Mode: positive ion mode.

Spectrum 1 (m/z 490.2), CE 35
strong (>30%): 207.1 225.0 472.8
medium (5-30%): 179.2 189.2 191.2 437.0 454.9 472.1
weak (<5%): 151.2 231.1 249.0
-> Tentative composition C22H36NO11+. This spectrum alone may not be enough to confirm it. Estimated probability 0.79. Elutes at 1409 s.

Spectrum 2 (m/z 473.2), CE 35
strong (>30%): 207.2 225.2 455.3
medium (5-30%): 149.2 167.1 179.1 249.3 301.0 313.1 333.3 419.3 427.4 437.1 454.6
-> Tentative composition C22H33O11+. This spectrum alone may not be enough to confirm it. Elutes at 1410 s.

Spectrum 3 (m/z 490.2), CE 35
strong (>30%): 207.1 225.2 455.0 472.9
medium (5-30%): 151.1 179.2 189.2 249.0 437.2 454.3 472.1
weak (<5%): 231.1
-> Tentative composition C22H36NO11+. This spectrum alone may not be enough to confirm it. Elutes at 1411 s.

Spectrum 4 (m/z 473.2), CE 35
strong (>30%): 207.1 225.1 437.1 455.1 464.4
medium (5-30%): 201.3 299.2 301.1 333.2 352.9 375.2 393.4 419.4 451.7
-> Tentative composition C22H33O11+. This spectrum alone may not be enough to confirm it. Elutes at 1412 s.

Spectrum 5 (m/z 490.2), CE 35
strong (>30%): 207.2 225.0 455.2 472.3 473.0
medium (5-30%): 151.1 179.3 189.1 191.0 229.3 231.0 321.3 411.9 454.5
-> Tentative composition C22H36NO11+. This spectrum alone may not be enough to confirm it. Elutes at 1412 s.

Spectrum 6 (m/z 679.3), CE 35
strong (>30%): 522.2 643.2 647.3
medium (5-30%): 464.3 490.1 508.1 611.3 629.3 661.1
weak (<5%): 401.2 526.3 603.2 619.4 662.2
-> Tentative composition C35H43N4O10+. This spectrum alone may not be enough to confirm it. Elutes at 1489 s.

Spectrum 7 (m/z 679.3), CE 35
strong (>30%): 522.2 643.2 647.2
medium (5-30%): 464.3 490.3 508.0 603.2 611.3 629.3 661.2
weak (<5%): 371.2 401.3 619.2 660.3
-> Tentative composition C35H43N4O10+. This spectrum alone may not be enough to confirm it. Elutes at 1490 s.

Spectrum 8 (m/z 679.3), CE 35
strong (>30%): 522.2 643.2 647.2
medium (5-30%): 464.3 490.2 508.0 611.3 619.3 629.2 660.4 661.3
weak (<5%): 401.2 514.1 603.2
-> Tentative composition C35H43N4O10+. This spectrum alone may not be enough to confirm it. Elutes at 1492 s.

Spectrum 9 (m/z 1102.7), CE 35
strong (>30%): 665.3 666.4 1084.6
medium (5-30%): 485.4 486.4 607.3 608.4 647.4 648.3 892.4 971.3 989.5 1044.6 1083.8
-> Tentative composition C56H100N3O18+. This spectrum alone may not be enough to confirm it. Estimated probability 0.55. Elutes at 1524 s.

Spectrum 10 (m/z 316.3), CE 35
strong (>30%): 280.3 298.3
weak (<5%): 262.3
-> Tentative composition C18H38NO3+. This spectrum alone may not be enough to confirm it. Elutes at 1974 s.

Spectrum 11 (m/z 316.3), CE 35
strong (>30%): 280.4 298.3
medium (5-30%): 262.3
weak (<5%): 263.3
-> Tentative composition C18H38NO3+. This spectrum alone may not be enough to confirm it. Elutes at 1976 s.

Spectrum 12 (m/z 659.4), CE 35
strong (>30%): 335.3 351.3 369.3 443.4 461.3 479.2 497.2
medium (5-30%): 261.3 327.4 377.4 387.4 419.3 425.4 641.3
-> Tentative composition C33H55O13+. This spectrum alone may not be enough to confirm it. Elutes at 2164 s.

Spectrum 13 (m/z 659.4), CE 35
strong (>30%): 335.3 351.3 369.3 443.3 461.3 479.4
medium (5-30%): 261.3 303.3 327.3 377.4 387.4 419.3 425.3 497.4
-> Tentative composition C33H55O13+. This spectrum alone may not be enough to confirm it. Elutes at 2166 s.

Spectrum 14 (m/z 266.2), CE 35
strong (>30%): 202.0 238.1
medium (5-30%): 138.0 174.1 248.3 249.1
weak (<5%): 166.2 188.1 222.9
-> Tentative composition C13H32NO4+. This spectrum alone may not be enough to confirm it. Elutes at 2172 s.

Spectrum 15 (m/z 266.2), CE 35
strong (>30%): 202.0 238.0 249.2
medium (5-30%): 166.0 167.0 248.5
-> Tentative composition C13H32NO4+. This spectrum alone may not be enough to confirm it. Elutes at 2175 s.

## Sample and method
Data set: Comparison of leaf metabolites among spinach varieties 2
Accession: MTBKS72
